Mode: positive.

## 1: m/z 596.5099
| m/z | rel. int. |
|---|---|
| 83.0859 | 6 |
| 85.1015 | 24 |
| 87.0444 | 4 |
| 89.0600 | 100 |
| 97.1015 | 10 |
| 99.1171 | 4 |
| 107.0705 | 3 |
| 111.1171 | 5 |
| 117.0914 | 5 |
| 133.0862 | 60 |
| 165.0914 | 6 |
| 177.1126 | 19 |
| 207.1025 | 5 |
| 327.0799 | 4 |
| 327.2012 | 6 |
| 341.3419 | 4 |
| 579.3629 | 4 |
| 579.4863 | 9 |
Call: [M+NH4]+ of C32H66O8; a weak lead is CCCCCCCCCCCCCCCCCCOCCOCCOCCOCCOCCOCCOCCO or something close to it. Likely class: Organooxygen compounds. RT = 759 s.
Chance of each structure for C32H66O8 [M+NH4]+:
CCCCCCCCCCCCCCCCCCOCCOCCOCCOCCOCCOCCOCCO, p=0.56
none of these, p=0.44
Annotated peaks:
m/z 83.0859 C6H11+
m/z 85.1015 C6H13+
m/z 97.1015 C7H13+
m/z 111.1171 C8H15+
m/z 117.0914 C6H13O2+
m/z 165.0914 C10H13O2+
m/z 207.1025 C12H15O3+
m/z 327.2012 C14H31O8+

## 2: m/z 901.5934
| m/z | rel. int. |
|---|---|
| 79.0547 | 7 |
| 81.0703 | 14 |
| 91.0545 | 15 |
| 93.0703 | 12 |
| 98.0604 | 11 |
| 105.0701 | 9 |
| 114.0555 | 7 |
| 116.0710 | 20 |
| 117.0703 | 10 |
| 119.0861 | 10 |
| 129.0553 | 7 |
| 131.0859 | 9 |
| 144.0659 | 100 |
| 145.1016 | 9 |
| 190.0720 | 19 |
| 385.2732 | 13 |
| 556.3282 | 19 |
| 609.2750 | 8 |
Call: By mass alone: 145.1016 C11H13+, 144.0659 C6H10NO3+, 131.0859 C10H11+, 129.0553 C6H9O3+, 119.0861 C9H11+, 117.0703 C9H9+, 116.0710 C5H10NO2+, 114.0555 C5H8NO2+, 105.0701 C8H9+, 98.0604 C5H8NO+, 93.0703 C7H9+, 91.0545 C7H7+, 81.0703 C6H9+, 79.0547 C6H7+. RT = 759 s

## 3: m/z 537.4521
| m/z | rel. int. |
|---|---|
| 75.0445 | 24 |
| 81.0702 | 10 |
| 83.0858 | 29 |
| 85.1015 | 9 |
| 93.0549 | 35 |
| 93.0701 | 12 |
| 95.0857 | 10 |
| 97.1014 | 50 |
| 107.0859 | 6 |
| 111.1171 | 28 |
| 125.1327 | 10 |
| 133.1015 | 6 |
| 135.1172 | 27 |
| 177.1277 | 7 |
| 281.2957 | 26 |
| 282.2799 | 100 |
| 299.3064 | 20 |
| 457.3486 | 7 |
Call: Tentative composition C33H61O5+. Another ion of the same compound would help confirm this. RT = 763 s.
Annotated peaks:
m/z 75.0445 C3H7O2+
m/z 81.0702 C6H9+
m/z 83.0858 C6H11+
m/z 85.1015 C6H13+
m/z 93.0549 C3H9O3+
m/z 93.0701 C7H9+
m/z 95.0857 C7H11+
m/z 97.1014 C7H13+
m/z 107.0859 C8H11+
m/z 111.1171 C8H15+
m/z 125.1327 C9H17+
m/z 135.1172 C10H15+
m/z 177.1277 C12H17O+

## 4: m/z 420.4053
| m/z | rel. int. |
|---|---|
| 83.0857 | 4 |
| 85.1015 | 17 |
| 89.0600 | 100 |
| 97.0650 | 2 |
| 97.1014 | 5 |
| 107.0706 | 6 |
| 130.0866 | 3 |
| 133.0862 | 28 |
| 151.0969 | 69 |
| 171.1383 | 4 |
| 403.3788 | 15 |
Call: [M+NH4]+ of C24H50O4; a weak lead is 2-[2-(2-octadecoxyethoxy)ethoxy]ethanol, CCCCCCCCCCCCCCCCCCOCCOCCOCCO or something close to it. Likely class: Organooxygen compounds. RT = 766 s.
Chance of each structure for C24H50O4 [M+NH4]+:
2-[2-(2-octadecoxyethoxy)ethoxy]ethanol, CCCCCCCCCCCCCCCCCCOCCOCCOCCO, p=0.66
CC(C)CCCCCCCCCCCCCCCOCCOCCOCCO (in silico), p=0.03
none of these, p=0.31
Annotated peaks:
m/z 83.0857 C6H11+
m/z 85.1015 C6H13+
m/z 97.1014 C7H13+
m/z 107.0706 C4H11O3+
m/z 151.0969 C6H15O4+
m/z 403.3788 C24H51O4+ loss of NH3

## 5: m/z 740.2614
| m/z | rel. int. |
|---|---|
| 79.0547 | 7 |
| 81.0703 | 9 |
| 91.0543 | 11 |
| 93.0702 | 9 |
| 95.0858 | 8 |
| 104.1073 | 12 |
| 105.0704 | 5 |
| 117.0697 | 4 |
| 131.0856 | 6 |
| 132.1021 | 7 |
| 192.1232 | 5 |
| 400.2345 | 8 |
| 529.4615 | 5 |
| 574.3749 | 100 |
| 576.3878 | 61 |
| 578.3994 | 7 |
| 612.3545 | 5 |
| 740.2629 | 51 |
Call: By mass alone: 132.1021 C6H14NO2+, 131.0856 C10H11+, 105.0704 C8H9+, 104.1073 C5H14NO+, 95.0858 C7H11+, 93.0702 C7H9+, 91.0543 C7H7+, 81.0703 C6H9+, 79.0547 C6H7+. RT = 768 s

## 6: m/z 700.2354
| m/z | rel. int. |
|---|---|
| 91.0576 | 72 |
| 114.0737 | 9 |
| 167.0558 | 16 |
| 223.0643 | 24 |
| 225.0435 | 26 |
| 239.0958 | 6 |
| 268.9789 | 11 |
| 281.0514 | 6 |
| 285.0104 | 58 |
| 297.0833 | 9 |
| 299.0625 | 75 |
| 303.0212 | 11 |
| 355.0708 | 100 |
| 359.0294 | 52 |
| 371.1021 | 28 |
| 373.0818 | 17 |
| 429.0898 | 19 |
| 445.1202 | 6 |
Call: Reads as siloxane background ion. RT = 769 s

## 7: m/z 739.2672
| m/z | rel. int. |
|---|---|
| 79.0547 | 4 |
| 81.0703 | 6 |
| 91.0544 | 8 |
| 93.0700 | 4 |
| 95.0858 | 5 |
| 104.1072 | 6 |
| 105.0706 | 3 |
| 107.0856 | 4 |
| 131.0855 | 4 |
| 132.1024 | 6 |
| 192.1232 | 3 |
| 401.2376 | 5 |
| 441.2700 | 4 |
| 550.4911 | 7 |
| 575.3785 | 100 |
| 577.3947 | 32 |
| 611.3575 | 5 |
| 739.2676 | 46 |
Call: By mass alone: 132.1024 C6H14NO2+, 104.1072 C5H14NO+, 95.0858 C7H11+, 91.0544 C7H7+, 81.0703 C6H9+. RT = 769 s

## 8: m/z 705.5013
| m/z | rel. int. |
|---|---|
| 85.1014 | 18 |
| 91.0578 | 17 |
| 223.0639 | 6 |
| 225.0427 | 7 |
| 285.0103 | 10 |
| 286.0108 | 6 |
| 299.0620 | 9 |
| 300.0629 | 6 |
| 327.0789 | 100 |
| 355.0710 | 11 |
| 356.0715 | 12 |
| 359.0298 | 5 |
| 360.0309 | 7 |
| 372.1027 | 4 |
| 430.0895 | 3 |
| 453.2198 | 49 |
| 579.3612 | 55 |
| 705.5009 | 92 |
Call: Tentative composition C45H70O4P+. A better scan would help confirm this. RT = 771 s.
Chance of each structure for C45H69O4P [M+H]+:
tris(2-nonylphenyl) phosphate, CCCCCCCCCc1ccccc1OP(=O)(Oc1ccccc1CCCCCCCCC)Oc1ccccc1CCCCCCCCC, p=0.10
CCCCCCC(C)(C)c1ccc(OP(=O)(Oc2ccc(C(C)(C)CCCCCC)cc2)Oc2ccc(C(C)(C)CCCCCC)cc2)cc1 (in silico), p=0.04
tris(4-nonylphenyl) phosphate, CCCCCCCCCc1ccc(OP(=O)(Oc2ccc(CCCCCCCCC)cc2)Oc2ccc(CCCCCCCCC)cc2)cc1, p=0.03
none of these, p=0.83
Annotated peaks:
m/z 85.1014 C6H13+
m/z 327.0789 C18H16O4P+
m/z 453.2198 C27H34O4P+
m/z 579.3612 C36H52O4P+ loss of C9H18
m/z 705.5009 precursor

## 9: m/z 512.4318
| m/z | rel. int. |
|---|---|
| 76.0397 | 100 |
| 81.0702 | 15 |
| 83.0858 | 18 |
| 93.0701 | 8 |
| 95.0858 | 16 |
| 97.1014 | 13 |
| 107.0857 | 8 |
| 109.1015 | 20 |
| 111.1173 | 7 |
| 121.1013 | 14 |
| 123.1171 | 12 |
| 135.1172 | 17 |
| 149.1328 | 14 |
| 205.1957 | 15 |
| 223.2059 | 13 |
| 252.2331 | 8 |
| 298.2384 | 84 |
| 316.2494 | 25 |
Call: [M+H]+ of C30H57NO5; a weak lead is 2-(9-decanoyloxyoctadecanoylamino)acetic acid, CCCCCCCCCC(=O)OC(CCCCCCCCC)CCCCCCCC(=O)NCC(=O)O or something close to it. Likely class: Carboxylic acids and derivatives. RT = 771 s.
Annotated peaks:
m/z 76.0397 C2H6NO2+
m/z 81.0702 C6H9+
m/z 83.0858 C6H11+
m/z 93.0701 C7H9+
m/z 95.0858 C7H11+
m/z 97.1014 C7H13+
m/z 107.0857 C8H11+
m/z 109.1015 C8H13+
m/z 111.1173 C8H15+
m/z 121.1013 C9H13+
m/z 123.1171 C9H15+
m/z 135.1172 C10H15+
m/z 149.1328 C11H17+
m/z 205.1957 C15H25+
m/z 223.2059 C15H27O+
m/z 252.2331 C16H30NO+
m/z 298.2384 C17H32NO3+
m/z 316.2494 C17H34NO4+ loss of C13H24O

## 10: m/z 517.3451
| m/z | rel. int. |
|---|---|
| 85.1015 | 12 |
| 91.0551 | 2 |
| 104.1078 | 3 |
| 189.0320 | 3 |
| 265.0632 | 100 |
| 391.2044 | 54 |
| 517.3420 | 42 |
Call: Tentative composition C31H50O4P+. Likely class: Organic phosphoric acids and derivatives. RT = 771 s.
Annotated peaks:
m/z 85.1015 C6H13+
m/z 265.0632 C13H14O4P+
m/z 391.2044 C22H32O4P+ loss of C9H18
m/z 517.3420 precursor

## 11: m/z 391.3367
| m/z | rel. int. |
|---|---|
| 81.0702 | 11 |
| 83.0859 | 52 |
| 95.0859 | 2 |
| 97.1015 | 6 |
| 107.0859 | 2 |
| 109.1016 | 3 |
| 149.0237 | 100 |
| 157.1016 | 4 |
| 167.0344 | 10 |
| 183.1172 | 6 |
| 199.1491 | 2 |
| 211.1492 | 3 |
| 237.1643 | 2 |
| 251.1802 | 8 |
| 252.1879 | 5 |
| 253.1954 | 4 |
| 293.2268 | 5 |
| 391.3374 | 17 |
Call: By mass alone: 97.1015 C7H13+, 83.0859 C6H11+, 81.0702 C6H9+. RT = 772 s

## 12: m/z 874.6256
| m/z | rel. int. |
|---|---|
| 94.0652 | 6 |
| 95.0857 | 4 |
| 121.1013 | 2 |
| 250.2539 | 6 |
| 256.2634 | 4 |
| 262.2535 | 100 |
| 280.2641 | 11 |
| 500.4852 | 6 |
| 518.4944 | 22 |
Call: Likely the lipid Hex2Cer 35:2;O2 (C47H87NO13, [M+H]+). RT = 775 s.
Annotated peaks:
m/z 94.0652 C6H8N+
m/z 250.2539 C17H32N+
m/z 262.2535 C18H32N+
m/z 280.2641 C18H34NO+
m/z 518.4944 C34H64NO2+

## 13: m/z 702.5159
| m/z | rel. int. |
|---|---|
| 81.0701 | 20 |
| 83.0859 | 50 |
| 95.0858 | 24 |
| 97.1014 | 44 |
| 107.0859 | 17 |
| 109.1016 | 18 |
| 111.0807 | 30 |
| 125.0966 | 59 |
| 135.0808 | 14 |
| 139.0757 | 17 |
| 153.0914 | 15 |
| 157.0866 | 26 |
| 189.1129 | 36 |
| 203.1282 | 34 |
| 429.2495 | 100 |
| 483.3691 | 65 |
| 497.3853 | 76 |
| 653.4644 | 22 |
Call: Tentative composition C38H72NO10+. RT = 776 s.
Annotated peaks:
m/z 81.0701 C6H9+
m/z 83.0859 C6H11+
m/z 95.0858 C7H11+
m/z 97.1014 C7H13+
m/z 107.0859 C8H11+
m/z 109.1016 C8H13+
m/z 111.0807 C7H11O+
m/z 125.0966 C8H13O+
m/z 135.0808 C9H11O+
m/z 139.0757 C8H11O2+
m/z 153.0914 C9H13O2+
m/z 157.0866 C8H13O3+
m/z 189.1129 C9H17O4+
m/z 203.1282 C10H19O4+
m/z 429.2495 C22H37O8+
m/z 483.3691 C28H51O6+
m/z 497.3853 C29H53O6+
m/z 653.4644 C37H65O9+ loss of CH7NO

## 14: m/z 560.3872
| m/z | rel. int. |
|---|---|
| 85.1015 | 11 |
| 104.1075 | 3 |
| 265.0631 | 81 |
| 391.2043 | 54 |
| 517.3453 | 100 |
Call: Formula candidates: C33H55NO4P+, score 0.33. By mass alone: 85.1015 C6H13+. RT = 777 s

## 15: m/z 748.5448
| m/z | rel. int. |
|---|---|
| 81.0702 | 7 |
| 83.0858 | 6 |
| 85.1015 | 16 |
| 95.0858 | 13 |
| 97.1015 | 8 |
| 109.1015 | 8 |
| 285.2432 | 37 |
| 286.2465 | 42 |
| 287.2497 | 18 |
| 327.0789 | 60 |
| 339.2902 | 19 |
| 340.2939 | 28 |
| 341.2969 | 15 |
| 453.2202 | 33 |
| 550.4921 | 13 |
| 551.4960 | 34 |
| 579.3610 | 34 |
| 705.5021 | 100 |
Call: By mass alone: 109.1015 C8H13+, 97.1015 C7H13+, 95.0858 C7H11+, 85.1015 C6H13+, 83.0858 C6H11+, 81.0702 C6H9+. RT = 777 s

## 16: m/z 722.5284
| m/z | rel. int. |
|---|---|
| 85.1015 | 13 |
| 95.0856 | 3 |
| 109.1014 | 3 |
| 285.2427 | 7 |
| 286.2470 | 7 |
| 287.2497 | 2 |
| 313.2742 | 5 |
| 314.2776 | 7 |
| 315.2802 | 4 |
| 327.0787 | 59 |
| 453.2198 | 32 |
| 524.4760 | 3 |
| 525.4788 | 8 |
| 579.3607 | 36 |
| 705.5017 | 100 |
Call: Tentative composition C45H73NO4P+. RT = 779 s.
Chance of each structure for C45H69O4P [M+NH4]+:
tris(4-nonylphenyl) phosphate, CCCCCCCCCc1ccc(OP(=O)(Oc2ccc(CCCCCCCCC)cc2)Oc2ccc(CCCCCCCCC)cc2)cc1, p=0.20
tris(2-nonylphenyl) phosphate, CCCCCCCCCc1ccccc1OP(=O)(Oc1ccccc1CCCCCCCCC)Oc1ccccc1CCCCCCCCC, p=0.05
(3-nonylphenyl) bis(4-nonylphenyl) phosphate, CCCCCCCCCc1ccc(OP(=O)(Oc2ccc(CCCCCCCCC)cc2)Oc2cccc(CCCCCCCCC)c2)cc1, p=0.03
CC(C)CCCCCCc1ccc(OP(=O)(Oc2ccc(CCCCCCC(C)C)cc2)Oc2ccc(CCCCCCC(C)C)cc2)cc1 (in silico), p=0.03
none of these, p=0.69
Annotated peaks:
m/z 85.1015 C6H13+
m/z 327.0787 C18H16O4P+
m/z 453.2198 C27H34O4P+
m/z 579.3607 C36H52O4P+ loss of C9H21N
m/z 705.5017 C45H70O4P+ loss of NH3

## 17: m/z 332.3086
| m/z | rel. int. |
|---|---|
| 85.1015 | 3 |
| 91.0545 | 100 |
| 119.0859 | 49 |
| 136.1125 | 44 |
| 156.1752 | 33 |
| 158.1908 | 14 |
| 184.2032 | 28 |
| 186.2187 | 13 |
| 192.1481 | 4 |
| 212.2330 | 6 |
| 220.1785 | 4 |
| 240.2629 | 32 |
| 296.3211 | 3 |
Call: Formula candidates: C20H43ClN+, score 0.20. By mass alone: 158.1908 C10H24N+, 156.1752 C10H22N+, 119.0859 C9H11+, 91.0545 C7H7+. RT = 782 s

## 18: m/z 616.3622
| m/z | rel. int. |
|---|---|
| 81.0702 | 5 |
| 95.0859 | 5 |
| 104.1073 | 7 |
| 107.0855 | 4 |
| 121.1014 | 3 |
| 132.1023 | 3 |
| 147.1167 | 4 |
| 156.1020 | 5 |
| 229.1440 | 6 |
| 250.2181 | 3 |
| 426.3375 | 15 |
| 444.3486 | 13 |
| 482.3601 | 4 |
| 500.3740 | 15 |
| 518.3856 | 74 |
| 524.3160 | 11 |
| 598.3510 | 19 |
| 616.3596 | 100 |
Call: Formula candidates: C31H55NO9P+, score 0.85. Top candidate: [M+H]+ of C31H54NO9P. If C31H55NO9P+: assigned ions: 598.3510 C31H53NO8P+, 524.3160 C28H47NO6P+, 518.3856 C31H52NO5+, 444.3486 C28H46NO3+, 426.3375 C28H44NO2+, 229.1440 C12H21O4+, 156.1020 C8H14NO2+, 147.1167 C11H15+, 121.1014 C9H13+, 107.0855 C8H11+, 104.1073 C5H14NO+, 95.0859 C7H11+, 81.0702 C6H9+. Neutral losses: H2O to 598.3510, H3PO4 to 518.3856. RT = 783 s

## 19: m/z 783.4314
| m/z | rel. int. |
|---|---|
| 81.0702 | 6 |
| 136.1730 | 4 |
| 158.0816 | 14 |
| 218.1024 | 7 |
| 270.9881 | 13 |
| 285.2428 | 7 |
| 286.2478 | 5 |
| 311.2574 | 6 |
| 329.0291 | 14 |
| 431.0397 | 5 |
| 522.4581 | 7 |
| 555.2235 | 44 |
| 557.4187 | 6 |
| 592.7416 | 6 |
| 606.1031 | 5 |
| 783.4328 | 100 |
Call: By mass alone: 158.0816 C7H12NO3+, 81.0702 C6H9+. RT = 787 s

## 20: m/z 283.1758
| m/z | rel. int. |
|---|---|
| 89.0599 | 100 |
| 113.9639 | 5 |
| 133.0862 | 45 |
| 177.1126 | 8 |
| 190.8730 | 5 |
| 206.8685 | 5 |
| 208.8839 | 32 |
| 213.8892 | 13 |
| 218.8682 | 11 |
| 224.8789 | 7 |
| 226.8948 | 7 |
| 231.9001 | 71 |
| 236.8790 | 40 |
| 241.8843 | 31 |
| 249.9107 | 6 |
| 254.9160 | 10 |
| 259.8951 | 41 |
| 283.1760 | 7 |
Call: The ion is C12H27O7+. A better scan would help confirm this. Much of the strong signal is not assigned to this ion. RT = 788 s

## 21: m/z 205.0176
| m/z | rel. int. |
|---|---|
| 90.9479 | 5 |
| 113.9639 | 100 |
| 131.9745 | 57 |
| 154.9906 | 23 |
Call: Reads as inorganic or metal-containing ion. RT = 789 s

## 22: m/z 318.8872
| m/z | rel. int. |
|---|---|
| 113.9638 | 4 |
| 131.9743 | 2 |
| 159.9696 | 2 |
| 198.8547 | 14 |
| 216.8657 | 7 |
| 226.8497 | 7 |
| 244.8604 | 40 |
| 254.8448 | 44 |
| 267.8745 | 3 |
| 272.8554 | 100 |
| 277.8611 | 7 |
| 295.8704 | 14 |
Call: Reads as inorganic or metal-containing ion. RT = 793 s

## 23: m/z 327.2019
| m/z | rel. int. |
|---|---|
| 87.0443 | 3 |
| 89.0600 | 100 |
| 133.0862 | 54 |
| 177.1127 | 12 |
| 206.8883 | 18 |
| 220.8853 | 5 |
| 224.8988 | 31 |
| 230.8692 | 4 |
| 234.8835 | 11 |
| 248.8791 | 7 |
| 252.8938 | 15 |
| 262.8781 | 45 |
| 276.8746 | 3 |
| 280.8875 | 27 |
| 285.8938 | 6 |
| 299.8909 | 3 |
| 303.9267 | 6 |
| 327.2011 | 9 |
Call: [M+H]+ of C14H30O8; best candidate, uncertain: heptaethylene glycol, OCCOCCOCCOCCOCCOCCOCCO. Likely class: Organooxygen compounds. RT = 793 s.
Chance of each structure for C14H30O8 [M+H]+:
heptaethylene glycol, OCCOCCOCCOCCOCCOCCOCCO, p=0.63
none of these, p=0.37
Annotated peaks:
m/z 89.0600 C4H9O2+
m/z 177.1127 C8H17O4+ loss of C6H14O4
m/z 327.2011 precursor

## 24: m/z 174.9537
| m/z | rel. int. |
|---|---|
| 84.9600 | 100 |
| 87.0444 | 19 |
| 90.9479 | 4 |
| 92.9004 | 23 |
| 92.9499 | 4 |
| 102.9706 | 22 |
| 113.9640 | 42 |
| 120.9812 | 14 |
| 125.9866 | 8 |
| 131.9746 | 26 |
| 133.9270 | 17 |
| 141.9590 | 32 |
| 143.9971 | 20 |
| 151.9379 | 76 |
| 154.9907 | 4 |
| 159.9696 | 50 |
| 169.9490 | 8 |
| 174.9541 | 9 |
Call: Reads as inorganic or metal-containing ion. RT = 794 s

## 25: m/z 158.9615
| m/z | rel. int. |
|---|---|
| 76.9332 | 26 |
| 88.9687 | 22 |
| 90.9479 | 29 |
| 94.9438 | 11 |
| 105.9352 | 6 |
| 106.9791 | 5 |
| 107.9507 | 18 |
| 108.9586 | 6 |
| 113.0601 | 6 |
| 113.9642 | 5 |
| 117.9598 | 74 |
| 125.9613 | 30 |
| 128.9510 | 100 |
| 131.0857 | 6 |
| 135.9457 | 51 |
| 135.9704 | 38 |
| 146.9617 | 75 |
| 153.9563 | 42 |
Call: Reads as inorganic or metal-containing ion. RT = 801 s

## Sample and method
Source given for the study: environmental samples
Instrument: Q Exactive
Material: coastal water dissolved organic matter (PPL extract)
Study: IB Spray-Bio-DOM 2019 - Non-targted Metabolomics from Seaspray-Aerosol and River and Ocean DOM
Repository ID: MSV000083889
